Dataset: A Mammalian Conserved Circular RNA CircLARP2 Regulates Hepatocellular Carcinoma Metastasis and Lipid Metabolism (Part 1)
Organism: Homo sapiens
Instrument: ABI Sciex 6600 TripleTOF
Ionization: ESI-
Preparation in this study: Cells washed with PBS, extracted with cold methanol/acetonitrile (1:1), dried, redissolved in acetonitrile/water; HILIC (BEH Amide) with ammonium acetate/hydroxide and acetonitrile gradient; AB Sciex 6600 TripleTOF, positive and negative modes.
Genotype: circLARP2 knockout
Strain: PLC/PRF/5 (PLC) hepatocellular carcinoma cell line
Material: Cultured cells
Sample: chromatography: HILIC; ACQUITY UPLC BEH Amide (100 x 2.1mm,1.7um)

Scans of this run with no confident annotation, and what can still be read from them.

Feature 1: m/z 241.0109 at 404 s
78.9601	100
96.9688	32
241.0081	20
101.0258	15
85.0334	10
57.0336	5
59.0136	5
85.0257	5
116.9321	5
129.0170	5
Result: Likely formula C6H11O8P ([M-H]-, ion C6H10O8P-). (p = 0.83).
Annotated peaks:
- 241.0081 = C6H10O8P- (precursor)
- 96.9688 = H2O4P-
- 78.9601 = O3P-
- 59.0136 = C2H3O2-
- 57.0336 = C3H5O-

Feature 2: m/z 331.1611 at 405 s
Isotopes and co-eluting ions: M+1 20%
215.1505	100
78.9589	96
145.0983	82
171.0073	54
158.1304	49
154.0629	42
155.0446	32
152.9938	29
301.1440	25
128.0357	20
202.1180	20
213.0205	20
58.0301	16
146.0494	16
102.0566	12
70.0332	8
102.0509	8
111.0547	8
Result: Likely formula C13H24N4O6 ([M-H]-, ion C13H23N4O6-). (p = 0.80).
Annotated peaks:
- 215.1505 = C9H19N4O2-
- 202.1180 = C8H16N3O3-
- 155.0446 = C6H7N2O3-
- 145.0983 = C6H13N2O2-
- 128.0357 = C5H6NO3-
- 111.0547 = C5H7N2O-
- 102.0566 = C4H8NO2-
- 58.0301 = C2H4NO-
Chance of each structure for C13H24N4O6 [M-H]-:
- CC(=O)NCC(=O)NC(CO)C(=O)NC(CCCCN)C(=O)O (in silico), p=0.05
- CC(=O)NC(CO)C(=O)NCC(=O)NC(CCCCN)C(=O)O (in silico), p=0.05
- not listed, p=0.90

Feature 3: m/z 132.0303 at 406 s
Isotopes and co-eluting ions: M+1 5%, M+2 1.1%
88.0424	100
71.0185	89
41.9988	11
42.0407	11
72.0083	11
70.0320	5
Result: Ion formula C4H6NO4-; adduct and structure open. This scan alone may not settle the call.

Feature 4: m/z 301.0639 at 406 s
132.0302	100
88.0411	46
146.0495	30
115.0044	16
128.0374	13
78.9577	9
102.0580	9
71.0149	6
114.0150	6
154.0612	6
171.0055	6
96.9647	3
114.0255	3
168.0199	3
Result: Likely formula C7H12N2O4 ([M+CF3COO]-, ion C9H12F3N2O6-). This ion alone may not settle the call. (p = 0.72).
Annotated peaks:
- 132.0302 = C4H6NO4-
- 114.0150 = C5H2F2N-
- 88.0411 = C3H6NO2-
- 71.0149 = C3H3O2-

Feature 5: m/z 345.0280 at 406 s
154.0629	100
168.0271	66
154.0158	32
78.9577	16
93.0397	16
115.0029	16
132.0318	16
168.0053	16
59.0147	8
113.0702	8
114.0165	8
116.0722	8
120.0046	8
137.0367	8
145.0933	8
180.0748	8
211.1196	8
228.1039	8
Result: By mass alone: 116.0722 C5H10NO2-, 115.0029 C4H3O4-, 59.0147 C2H3O2-. Formula: undetermined. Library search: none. The spectrum may be mixed.

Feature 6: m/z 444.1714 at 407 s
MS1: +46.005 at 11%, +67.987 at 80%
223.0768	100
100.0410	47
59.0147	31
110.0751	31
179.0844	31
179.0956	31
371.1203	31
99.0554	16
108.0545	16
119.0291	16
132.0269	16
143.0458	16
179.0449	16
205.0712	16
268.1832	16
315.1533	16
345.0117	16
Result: By mass alone: 100.0410 C4H6NO2-, 59.0147 C2H3O2-. Formula: undetermined. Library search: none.

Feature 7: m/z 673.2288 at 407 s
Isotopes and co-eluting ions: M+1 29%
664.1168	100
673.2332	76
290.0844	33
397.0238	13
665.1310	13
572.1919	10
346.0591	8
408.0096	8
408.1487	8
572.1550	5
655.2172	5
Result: Best ion formula, uncertain: C25H41N2O19-. This scan alone may not settle the call.

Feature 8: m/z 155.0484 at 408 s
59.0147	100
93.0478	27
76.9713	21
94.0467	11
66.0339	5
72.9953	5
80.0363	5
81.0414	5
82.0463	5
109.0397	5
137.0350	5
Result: Formula candidates: C3H11N2O3S- 0.64; C4H12O4P- 0.35. Under C3H11N2O3S-: main product ions: 93.0478 C2H9N2S-, 80.0363 CH6NO3-, 76.9713 CHO2S-, 59.0147 C2H3O2-. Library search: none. The spectrum may be mixed.
